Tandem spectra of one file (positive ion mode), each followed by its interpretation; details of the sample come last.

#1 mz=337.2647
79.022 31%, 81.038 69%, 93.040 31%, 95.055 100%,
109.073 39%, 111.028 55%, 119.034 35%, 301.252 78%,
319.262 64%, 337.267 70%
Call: Tentative composition C21H38OP+. Possibly formed in the source. Much of the strong signal is not assigned to this ion. Eluted at 5.8 min.

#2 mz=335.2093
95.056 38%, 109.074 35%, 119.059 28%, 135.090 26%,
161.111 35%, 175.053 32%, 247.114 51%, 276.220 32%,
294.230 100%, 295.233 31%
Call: No confident formula. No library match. Eluted at 5.1 min.

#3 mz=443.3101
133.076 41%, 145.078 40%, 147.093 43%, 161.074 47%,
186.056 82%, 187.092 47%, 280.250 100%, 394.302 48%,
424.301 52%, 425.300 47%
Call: Small ions: 133.076 C8H9N2+. No confident formula. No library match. Eluted at 5.7 min.

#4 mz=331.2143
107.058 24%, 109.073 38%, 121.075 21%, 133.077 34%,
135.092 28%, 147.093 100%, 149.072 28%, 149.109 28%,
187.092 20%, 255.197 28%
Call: Small ions: 135.092 C8H11N2+. No confident formula. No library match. Eluted at 5.8 min.

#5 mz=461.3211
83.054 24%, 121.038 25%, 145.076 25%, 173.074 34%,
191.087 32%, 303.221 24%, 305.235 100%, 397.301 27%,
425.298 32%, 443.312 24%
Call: Precursor loses 2 H2O to 425.298. Small ions: 145.076 C9H9N2+. No confident formula. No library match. Eluted at 5.4 min.

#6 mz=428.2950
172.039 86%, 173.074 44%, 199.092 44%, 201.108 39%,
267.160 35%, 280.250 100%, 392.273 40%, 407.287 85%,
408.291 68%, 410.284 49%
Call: Precursor loses H2O to 410.284, 2 H2O to 392.273. No confident formula. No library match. Eluted at 5.3 min.

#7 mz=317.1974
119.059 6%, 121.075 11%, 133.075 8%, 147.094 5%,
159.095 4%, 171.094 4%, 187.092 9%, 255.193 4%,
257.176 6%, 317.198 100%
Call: Precursor loses C2H4O2 to 257.176. No confident formula. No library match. Eluted at 5.2 min.

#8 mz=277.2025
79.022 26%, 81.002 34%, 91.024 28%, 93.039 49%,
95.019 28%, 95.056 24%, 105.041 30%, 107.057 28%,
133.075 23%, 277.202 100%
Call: Small ions: 133.075 C8H9N2+. No confident formula. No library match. Eluted at 5.2 min.

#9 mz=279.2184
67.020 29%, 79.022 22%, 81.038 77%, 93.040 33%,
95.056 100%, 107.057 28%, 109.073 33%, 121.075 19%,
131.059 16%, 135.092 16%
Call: No confident formula. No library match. Eluted at 5.1 min.

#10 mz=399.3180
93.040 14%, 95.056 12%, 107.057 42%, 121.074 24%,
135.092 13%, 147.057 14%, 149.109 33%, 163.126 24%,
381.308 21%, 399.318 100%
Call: Precursor loses H2O to 381.308. Small ions: 135.092 C8H11N2+. No confident formula. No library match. Eluted at 5.3 min.

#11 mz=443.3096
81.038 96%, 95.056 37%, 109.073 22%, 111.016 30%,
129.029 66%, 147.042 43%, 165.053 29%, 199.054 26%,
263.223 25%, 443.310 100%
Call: No confident formula. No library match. Eluted at 5.2 min.

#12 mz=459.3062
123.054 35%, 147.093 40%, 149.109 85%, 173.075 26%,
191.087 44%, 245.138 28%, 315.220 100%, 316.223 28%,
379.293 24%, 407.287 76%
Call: No confident formula. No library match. Eluted at 6.0 min.

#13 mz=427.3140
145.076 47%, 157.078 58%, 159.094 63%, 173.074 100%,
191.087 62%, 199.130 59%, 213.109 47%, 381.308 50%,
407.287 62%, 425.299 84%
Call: Precursor loses CH2O2 to 381.308. Small ions: 145.076 C9H9N2+. No confident formula. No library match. Eluted at 5.4 min.

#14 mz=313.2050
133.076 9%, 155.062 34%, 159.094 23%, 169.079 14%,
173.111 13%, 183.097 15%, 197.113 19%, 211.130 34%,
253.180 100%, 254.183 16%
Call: No confident formula. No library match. Eluted at 5.3 min.

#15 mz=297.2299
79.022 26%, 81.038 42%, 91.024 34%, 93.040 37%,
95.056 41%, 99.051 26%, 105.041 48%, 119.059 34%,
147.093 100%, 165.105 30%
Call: No confident formula. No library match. Eluted at 5.3 min.

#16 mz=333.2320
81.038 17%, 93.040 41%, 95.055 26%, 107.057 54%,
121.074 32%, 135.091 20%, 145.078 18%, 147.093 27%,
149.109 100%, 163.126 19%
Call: No confident formula. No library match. Eluted at 5.7 min.

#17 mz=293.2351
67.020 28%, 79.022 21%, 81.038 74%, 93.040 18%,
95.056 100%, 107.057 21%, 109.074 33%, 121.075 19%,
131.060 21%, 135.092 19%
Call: No confident formula. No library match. Eluted at 5.7 min.

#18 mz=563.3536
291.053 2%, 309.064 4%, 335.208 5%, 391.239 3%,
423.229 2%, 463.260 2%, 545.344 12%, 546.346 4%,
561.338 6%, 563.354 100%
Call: Precursor loses H2O to 545.344. Tentative composition C26H48N6NaO6+. Eluted at 5.3 min.

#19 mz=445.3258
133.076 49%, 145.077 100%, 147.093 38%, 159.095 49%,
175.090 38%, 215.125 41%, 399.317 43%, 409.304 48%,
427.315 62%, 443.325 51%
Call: Precursor loses H2O to 427.315, 2 H2O to 409.304. Small ions: 133.076 C8H9N2+. No confident formula. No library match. Eluted at 5.6 min.

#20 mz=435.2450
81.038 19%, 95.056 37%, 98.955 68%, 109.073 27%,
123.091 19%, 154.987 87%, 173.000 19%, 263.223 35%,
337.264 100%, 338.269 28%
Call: Small ions: 123.091 C7H11N2+. No confident formula. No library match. Eluted at 5.1 min.

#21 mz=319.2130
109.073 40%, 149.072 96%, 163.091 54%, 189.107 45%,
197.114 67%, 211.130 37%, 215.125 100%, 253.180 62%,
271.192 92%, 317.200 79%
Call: No confident formula. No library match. Eluted at 5.0 min.

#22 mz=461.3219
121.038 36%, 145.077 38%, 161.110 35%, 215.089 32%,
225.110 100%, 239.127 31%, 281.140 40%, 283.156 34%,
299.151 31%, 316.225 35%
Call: No confident formula. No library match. Eluted at 5.0 min.

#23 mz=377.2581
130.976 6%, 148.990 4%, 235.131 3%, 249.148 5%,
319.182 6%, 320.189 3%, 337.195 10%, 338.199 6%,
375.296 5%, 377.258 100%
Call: No confident formula. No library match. Eluted at 5.8 min.

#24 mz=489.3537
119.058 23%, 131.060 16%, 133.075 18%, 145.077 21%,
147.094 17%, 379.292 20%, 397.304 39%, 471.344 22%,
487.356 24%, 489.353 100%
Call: Precursor loses H2O to 471.344. Small ions: 133.075 C8H9N2+, 131.060 C8H7N2+. No confident formula. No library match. Eluted at 5.7 min.

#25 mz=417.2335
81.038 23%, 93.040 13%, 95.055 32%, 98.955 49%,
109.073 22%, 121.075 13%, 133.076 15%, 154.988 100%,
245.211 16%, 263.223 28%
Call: Small ions: 133.076 C8H9N2+. No confident formula. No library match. Eluted at 5.1 min.

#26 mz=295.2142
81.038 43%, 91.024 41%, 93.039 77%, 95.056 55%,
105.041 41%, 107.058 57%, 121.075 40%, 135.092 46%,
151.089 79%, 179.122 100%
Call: Small ions: 135.092 C8H11N2+. No confident formula. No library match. Eluted at 5.1 min.

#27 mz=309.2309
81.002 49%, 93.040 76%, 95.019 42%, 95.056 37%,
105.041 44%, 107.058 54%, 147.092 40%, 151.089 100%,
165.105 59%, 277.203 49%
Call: Precursor loses CH4O to 277.203. Small ions: 147.092 C9H11N2+. No confident formula. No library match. Eluted at 5.8 min.

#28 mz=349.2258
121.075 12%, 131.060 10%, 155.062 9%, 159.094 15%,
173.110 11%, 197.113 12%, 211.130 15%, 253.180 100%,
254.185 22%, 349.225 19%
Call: Small ions: 131.060 C8H7N2+. No confident formula. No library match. Eluted at 5.3 min.

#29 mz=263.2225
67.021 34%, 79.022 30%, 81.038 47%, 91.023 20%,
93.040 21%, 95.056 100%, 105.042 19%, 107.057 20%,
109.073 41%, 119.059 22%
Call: No confident formula. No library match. Eluted at 5.8 min.

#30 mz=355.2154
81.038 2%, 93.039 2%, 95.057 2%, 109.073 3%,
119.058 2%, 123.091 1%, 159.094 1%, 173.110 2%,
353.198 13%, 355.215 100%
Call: Small ions: 123.091 C7H11N2+. No confident formula. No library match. Eluted at 5.6 min.

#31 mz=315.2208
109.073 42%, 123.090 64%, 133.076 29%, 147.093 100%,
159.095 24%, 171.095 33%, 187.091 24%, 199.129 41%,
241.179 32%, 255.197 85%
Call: No confident formula. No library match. Eluted at 5.6 min.

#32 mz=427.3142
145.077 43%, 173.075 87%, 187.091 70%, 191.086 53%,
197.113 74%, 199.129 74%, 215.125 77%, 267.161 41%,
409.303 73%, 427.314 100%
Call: Precursor loses H2O to 409.303. No confident formula. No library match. Eluted at 5.8 min.

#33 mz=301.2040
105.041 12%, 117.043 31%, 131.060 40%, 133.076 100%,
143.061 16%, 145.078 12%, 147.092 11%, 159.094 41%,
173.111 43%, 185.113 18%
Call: Small ions: 143.061 C9H7N2+, 133.076 C8H9N2+. No confident formula. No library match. Eluted at 5.5 min.

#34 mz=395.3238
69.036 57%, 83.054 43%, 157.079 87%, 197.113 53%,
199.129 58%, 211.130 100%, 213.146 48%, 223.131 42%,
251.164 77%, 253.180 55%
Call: No confident formula. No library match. Eluted at 5.9 min.

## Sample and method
Source: Amanita constricta
Instrument: impact HD
Setting: wild collected, mushroom festival, rural
Extract: methanol
Material: mushroom fruiting body tissue
Project: Mount Pisgah Mushrooms 2019 Samples
